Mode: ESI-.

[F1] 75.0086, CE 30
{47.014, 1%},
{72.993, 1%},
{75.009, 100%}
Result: The ion is C2H3O3-. Possibly formed in the source. tR 1.8 min.

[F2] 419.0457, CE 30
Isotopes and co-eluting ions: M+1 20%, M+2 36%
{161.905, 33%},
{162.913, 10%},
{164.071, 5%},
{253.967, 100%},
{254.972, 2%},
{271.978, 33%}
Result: Likely inorganic or metal-containing ion. tR 1.8 min.

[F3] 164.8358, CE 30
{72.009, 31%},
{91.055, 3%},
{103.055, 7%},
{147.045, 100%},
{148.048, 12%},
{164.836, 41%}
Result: No annotation. The spectrum may be mixed. tR 1.9 min.

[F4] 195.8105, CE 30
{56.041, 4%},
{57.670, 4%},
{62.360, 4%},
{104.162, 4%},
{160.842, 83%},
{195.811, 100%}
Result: Likely inorganic or metal-containing ion. A better scan would help confirm this. tR 1.9 min.

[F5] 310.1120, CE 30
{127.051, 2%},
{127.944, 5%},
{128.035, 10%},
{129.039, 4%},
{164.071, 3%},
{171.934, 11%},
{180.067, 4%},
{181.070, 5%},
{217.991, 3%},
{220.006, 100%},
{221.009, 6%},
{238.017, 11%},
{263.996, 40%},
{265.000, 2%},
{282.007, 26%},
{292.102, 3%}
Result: The ion is C14H17N2O6-. The selected precursor is its M+1 isotope peak. The spectrum may be mixed. tR 1.9 min.

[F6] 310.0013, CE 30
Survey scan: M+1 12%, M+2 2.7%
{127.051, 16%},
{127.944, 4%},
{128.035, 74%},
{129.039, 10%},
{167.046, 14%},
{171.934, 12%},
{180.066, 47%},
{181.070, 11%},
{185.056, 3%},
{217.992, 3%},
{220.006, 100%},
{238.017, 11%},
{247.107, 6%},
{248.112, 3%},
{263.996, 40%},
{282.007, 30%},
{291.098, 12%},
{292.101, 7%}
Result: Mass differences fit CO to 282.007, CH2O2 to 263.996. tR 2.0 min.

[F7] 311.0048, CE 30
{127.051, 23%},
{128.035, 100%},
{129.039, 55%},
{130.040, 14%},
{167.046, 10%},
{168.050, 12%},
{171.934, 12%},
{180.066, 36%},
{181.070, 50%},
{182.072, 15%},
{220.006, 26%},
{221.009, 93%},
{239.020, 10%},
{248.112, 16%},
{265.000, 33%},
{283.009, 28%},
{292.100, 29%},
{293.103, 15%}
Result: Mass differences fit CO to 283.009, CH2O2 to 265.000. tR 2.0 min.

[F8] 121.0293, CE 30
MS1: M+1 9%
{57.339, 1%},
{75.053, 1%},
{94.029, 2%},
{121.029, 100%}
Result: The ion is C7H5O2-. A better scan would help confirm this. tR 2.1 min.

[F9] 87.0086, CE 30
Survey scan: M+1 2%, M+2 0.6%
{41.003, 1%} [C2HO- loss of CH2O2],
{43.019, 8%} [C2H3O- loss of CO2],
{87.009, 100%} [C3H3O3- (precursor)]
Result: The ion is C3H3O3-. tR 2.1 min.

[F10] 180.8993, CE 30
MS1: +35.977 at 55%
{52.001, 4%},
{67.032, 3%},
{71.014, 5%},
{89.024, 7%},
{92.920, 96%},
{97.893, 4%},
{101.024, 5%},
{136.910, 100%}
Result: Likely inorganic or metal-containing ion. tR 2.1 min.

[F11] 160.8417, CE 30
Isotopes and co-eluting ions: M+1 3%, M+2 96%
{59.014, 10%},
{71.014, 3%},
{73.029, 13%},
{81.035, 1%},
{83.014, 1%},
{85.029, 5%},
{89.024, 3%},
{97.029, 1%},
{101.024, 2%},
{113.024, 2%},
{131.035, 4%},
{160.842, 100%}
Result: Unassigned. tR 2.1 min.

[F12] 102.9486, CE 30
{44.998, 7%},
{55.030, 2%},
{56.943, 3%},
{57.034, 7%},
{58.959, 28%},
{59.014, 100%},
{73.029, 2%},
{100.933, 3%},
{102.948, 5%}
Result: Unknown. The spectrum may be mixed. tR 2.1 min.

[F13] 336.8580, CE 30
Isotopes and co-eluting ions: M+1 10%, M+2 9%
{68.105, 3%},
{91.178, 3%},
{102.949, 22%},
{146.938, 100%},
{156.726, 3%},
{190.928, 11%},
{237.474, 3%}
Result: Likely inorganic or metal-containing ion. tR 2.1 min.

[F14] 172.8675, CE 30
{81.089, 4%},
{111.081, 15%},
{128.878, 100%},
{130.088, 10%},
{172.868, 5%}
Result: Likely inorganic or metal-containing ion. tR 2.1 min.

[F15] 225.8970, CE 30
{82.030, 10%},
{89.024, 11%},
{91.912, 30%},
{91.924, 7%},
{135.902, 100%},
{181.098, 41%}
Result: Likely inorganic or metal-containing ion. A better scan would help confirm this. tR 2.1 min.

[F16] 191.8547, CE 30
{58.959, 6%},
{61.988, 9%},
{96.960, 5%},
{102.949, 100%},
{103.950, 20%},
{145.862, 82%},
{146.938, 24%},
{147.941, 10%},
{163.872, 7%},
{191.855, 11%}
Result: Likely inorganic or metal-containing ion. tR 2.1 min.

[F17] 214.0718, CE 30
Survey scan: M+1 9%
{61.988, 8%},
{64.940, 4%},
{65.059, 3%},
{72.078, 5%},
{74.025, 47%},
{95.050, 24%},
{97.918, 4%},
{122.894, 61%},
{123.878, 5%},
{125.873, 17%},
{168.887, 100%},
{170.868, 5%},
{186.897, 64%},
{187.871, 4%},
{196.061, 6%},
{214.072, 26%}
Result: C9H12NO5-; most likely C9H13NO5 as [M-H]-. No structure assigned. Much of the strong signal is not assigned to this ion. tR 2.1 min.

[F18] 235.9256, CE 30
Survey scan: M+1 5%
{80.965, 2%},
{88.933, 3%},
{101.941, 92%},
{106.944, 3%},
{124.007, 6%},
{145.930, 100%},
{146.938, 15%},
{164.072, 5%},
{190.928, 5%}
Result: Likely inorganic or metal-containing ion. tR 2.1 min.

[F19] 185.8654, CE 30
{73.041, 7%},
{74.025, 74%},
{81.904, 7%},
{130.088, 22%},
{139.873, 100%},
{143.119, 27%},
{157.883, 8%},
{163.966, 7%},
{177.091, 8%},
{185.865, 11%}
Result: Likely inorganic or metal-containing ion. A better scan would help confirm this. The spectrum may be mixed. tR 2.2 min.

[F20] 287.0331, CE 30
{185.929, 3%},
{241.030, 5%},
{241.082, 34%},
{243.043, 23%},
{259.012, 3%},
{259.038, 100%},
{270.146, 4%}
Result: Mass differences fit CO to 259.038. The spectrum may be mixed. tR 2.2 min.

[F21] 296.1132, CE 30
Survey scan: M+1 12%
{101.024, 20%} [C4H5O3-],
{122.263, 6%},
{147.044, 6%},
{164.071, 100%} [C9H10NO2-]
Result: C14H18NO6-; most likely C14H19NO6 as [M-H]-. No structure assigned. tR 2.2 min.
Chance of each structure for C14H19NO6 [M-H]-: O=C(O)C(Cc1ccccc1)NC1OC(CO)C(O)C1O, p=0.25 | O=C(O)C(Cc1ccccc1)NCC(=O)C(O)C(O)CO, p=0.15 | O=C(O)C(Cc1ccccc1)NCC1(O)OCC(O)C1O, p=0.09 | O=C(O)C(Cc1ccccc1)NC1OCC(O)C(O)C1O (in silico), p=0.04 | none of these, p=0.47

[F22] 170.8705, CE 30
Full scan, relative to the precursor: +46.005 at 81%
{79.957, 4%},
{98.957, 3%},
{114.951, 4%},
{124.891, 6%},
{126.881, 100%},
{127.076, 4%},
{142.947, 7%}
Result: Likely inorganic or metal-containing ion. tR 2.2 min.

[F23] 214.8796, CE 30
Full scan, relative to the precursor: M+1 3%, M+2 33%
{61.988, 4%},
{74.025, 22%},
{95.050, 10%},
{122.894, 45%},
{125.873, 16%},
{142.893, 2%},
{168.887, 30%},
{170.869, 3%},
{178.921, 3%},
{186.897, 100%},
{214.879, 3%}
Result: Likely inorganic or metal-containing ion. tR 2.2 min.

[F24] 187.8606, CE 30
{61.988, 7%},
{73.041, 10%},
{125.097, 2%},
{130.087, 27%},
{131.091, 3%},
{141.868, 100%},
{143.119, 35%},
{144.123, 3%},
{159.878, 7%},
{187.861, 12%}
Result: Likely inorganic or metal-containing ion. A better scan would help confirm this. The spectrum may be mixed. tR 2.2 min.

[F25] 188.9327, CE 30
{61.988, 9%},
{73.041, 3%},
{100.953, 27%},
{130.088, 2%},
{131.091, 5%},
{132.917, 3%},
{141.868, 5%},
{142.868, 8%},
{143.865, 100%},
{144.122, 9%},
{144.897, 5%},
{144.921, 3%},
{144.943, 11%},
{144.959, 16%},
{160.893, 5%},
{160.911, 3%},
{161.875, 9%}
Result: Likely inorganic or metal-containing ion. The spectrum may be mixed. tR 2.2 min.

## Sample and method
Sample origin: Mus musculus
MS platform: Thermo Orbitrap Exploris 120
Dose: 0 mg/kg
Time: 8 weeks
Extract: 80% methanol-water
Treatment: saline control (gavage)
Material: ileal contents
Strain: C57BL/6J
Title: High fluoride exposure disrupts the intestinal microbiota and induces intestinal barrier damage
